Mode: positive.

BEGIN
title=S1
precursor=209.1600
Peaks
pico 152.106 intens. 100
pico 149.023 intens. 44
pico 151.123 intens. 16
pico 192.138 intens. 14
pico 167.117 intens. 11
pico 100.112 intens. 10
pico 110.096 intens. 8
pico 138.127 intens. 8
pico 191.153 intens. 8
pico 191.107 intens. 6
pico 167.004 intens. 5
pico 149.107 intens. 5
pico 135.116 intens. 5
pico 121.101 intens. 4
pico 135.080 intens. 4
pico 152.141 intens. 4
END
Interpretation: Formula: undetermined. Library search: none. RT 5115 s.

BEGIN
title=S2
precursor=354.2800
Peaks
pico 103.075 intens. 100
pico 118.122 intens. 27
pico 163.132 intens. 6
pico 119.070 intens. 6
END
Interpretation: Fragments with one fitting formula: 163.132 C8H19O3+, 119.070 C5H11O3+, 118.122 C6H16NO+. Formula: undetermined. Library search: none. RT 5061 s.

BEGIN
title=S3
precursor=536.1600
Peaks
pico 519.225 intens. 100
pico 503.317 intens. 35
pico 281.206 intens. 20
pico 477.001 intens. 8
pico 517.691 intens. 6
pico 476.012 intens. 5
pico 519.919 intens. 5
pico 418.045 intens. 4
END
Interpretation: Likely siloxane background ion. A better scan would help confirm this. RT 5073 s.

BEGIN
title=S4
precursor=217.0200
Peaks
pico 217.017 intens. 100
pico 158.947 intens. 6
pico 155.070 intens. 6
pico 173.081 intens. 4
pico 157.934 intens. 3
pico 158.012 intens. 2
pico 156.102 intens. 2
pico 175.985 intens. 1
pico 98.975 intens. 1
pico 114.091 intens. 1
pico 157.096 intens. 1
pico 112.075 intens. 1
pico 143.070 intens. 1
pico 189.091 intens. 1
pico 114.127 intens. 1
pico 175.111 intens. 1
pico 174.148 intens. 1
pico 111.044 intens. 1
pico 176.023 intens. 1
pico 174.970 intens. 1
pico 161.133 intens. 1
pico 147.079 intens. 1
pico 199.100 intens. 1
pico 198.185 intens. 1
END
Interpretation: Formula: undetermined. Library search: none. RT 5062 s.

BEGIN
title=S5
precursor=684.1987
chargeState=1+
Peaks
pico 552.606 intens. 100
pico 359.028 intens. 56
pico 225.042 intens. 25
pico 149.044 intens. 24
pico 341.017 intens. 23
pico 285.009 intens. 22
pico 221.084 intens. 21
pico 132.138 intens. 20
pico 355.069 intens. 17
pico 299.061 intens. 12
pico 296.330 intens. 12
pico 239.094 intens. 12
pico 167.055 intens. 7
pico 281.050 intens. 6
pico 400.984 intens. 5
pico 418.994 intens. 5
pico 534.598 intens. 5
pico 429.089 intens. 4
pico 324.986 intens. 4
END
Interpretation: Likely siloxane background ion. RT 5109 s.

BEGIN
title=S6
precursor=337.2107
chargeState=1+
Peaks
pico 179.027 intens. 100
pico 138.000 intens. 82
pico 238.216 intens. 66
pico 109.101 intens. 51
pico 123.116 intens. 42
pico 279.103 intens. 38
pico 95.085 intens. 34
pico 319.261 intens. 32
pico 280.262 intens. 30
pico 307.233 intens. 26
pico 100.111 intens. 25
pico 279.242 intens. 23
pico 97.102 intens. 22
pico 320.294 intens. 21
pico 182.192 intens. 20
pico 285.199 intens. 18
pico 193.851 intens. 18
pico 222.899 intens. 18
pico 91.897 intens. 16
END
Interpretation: Fragments with one fitting formula: 123.116 C9H15+, 109.101 C8H13+, 100.111 C6H14N+, 97.102 C7H13+, 95.085 C7H11+. Formula: undetermined. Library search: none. RT 5114 s.

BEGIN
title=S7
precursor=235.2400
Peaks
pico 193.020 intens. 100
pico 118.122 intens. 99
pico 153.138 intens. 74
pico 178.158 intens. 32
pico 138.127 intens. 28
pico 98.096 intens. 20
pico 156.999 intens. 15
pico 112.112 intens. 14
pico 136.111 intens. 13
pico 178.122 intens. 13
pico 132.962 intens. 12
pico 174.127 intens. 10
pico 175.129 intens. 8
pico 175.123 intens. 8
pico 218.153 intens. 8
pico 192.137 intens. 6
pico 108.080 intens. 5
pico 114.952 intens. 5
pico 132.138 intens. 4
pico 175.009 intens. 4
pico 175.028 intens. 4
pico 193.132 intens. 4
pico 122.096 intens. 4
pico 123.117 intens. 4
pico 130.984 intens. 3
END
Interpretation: Possibly a dimer of the ion at 118.122. Formula: undetermined. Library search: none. RT 5117 s.

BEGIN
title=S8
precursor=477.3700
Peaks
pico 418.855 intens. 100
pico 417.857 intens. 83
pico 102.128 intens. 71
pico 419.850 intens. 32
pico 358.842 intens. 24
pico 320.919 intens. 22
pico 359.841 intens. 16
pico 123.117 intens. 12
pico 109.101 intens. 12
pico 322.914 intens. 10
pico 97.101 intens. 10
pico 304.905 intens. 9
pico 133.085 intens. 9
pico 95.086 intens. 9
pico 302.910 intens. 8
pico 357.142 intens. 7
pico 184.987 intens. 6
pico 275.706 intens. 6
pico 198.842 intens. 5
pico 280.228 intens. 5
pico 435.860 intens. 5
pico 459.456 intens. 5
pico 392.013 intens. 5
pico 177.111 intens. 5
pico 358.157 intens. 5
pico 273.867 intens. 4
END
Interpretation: Fragments with one fitting formula: 123.117 C9H15+, 109.101 C8H13+, 102.128 C6H16N+, 97.101 C7H13+, 95.086 C7H11+. Formula: undetermined. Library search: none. RT 5110 s.

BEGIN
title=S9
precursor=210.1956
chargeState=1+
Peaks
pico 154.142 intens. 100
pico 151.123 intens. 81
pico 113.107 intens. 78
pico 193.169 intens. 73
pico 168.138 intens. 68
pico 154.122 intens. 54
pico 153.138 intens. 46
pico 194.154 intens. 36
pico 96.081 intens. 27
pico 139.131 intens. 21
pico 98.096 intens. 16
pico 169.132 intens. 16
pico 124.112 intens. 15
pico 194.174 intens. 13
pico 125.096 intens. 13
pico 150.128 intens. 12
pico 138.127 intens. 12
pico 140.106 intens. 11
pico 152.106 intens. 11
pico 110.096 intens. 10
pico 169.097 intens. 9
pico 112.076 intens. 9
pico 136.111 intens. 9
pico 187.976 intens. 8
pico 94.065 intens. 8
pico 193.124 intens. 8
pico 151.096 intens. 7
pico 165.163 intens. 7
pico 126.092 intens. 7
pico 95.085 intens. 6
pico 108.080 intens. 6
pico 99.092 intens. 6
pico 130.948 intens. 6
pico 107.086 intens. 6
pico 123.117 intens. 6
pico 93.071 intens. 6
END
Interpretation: Ion C12H24N3+, likely [M+H]+ of C12H23N3; structure open. A better scan would help confirm this. RT 5101 s.
Peak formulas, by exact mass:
  93.071: C7H9+
  94.065: C6H8N+
  95.085: C7H11+
  96.081: C6H10N+
  98.096: C6H12N+
  99.092: C5H11N2+
  107.086: C8H11+
  108.080: C7H10N+
  110.096: C7H12N+
  113.107: C6H13N2+ (loss of C6H11N)
  123.117: C9H15+ (loss of C3H9N3)
  124.112: C8H14N+ (loss of C4H10N2)
  136.111: C9H14N+ (loss of C3H10N2)
  138.127: C9H16N+ (loss of C3H8N2)
  150.128: C10H16N+ (loss of C2H8N2)
  151.123: C9H15N2+ (loss of C3H9N)
  153.138: C9H17N2+ (loss of C3H7N)
  193.169: C12H21N2+ (loss of NH3)

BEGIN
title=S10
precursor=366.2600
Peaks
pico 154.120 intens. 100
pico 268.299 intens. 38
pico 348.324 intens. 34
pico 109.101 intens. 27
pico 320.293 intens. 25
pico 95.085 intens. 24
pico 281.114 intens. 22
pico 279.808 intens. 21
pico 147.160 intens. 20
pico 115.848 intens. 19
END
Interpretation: Fragments with one fitting formula: 147.160 C6H19N4+, 109.101 C8H13+, 95.085 C7H11+. Formula: undetermined. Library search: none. RT 5107 s.

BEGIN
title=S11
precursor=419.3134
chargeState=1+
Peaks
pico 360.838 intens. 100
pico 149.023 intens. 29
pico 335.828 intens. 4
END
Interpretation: Ion C26H43O4+, likely [M+H]+ of C26H42O4; structure open. Much of the strong signal is not assigned to this ion. RT 5103 s.

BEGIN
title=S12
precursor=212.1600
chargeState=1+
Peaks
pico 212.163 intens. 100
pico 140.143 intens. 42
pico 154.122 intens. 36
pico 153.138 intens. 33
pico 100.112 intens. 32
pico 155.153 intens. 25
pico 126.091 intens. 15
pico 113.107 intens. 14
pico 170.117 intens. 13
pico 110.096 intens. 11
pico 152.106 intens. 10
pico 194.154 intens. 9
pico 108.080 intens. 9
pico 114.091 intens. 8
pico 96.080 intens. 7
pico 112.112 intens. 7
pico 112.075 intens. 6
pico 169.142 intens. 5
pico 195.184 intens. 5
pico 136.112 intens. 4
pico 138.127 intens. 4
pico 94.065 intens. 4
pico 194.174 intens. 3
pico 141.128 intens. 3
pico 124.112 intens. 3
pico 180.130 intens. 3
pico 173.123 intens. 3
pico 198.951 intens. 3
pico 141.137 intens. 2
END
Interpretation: Fragments with one fitting formula: 100.112 C6H14N+. Formula: undetermined. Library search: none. RT 5069 s.

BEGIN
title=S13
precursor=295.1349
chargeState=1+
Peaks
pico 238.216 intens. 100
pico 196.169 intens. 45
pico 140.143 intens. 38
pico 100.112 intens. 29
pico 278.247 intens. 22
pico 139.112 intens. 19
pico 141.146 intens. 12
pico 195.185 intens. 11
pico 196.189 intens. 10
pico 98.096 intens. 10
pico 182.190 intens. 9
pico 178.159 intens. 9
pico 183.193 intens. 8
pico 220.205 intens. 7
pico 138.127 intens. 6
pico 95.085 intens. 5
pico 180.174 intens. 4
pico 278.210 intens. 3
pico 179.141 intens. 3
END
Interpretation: Fragments with one fitting formula: 95.085 C7H11+. Formula: undetermined. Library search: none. RT 5113 s.

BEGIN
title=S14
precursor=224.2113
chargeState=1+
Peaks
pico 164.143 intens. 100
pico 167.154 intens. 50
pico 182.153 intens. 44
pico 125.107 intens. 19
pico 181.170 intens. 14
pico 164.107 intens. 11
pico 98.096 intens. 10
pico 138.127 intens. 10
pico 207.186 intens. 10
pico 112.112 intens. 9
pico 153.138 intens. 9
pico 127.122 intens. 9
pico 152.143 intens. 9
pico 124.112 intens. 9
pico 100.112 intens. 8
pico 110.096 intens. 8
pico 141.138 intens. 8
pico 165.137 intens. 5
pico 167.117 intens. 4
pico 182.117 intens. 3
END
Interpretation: Ion C13H26N3+, likely [M+H]+ of C13H25N3; structure open. RT 5061 s.
Candidates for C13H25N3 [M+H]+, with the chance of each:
  CC(C)C1N2CC3(C)CN1CC(C)(C2)C3N 11%
  not listed 89%
Peak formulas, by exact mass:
  98.096: C6H12N+
  100.112: C6H14N+
  110.096: C7H12N+
  112.112: C7H14N+
  124.112: C8H14N+
  125.107: C7H13N2+ (loss of C6H13N)
  127.122: C7H15N2+ (loss of C6H11N)
  138.127: C9H16N+ (loss of C4H10N2)
  141.138: C8H17N2+ (loss of C5H9N)
  152.143: C10H18N+ (loss of C3H8N2)
  153.138: C9H17N2+ (loss of C4H9N)
  164.143: C11H18N+ (loss of C2H8N2)
  165.137: C10H17N2+ (loss of C3H9N)
  167.154: C10H19N2+ (loss of C3H7N)
  181.170: C11H21N2+ (loss of C2H5N)
  207.186: C13H23N2+ (loss of NH3)

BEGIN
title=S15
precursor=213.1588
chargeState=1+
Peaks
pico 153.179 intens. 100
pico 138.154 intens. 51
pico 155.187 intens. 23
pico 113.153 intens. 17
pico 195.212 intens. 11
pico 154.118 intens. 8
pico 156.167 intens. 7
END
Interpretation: Composition C11H21N2O2+; not identified further. A better scan would help confirm this. Much of the strong signal is not assigned to this ion. RT 5065 s.

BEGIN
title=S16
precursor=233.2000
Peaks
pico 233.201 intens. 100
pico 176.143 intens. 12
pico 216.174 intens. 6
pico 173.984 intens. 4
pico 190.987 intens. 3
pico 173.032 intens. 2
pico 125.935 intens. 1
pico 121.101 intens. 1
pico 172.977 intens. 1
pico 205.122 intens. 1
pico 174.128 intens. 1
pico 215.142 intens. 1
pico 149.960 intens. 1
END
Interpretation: Neutral losses: NH3 to 216.174. Fragments with one fitting formula: 174.128 C12H16N+, 121.101 C9H13+. Formula: undetermined. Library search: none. RT 5097 s.

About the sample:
Organism or sample type: Homo sapiens
Mass spectrometer: LTQ Orbitrap Velos
Preparation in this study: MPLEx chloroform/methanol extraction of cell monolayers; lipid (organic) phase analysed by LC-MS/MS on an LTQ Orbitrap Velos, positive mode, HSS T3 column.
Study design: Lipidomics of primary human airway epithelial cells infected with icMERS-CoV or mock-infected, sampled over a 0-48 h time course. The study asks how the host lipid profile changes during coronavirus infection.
Time: 12 h
Material: primary human airway epithelial cells
Method: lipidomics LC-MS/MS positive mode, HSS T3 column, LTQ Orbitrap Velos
Treatment: icMERS-CoV infection
Title: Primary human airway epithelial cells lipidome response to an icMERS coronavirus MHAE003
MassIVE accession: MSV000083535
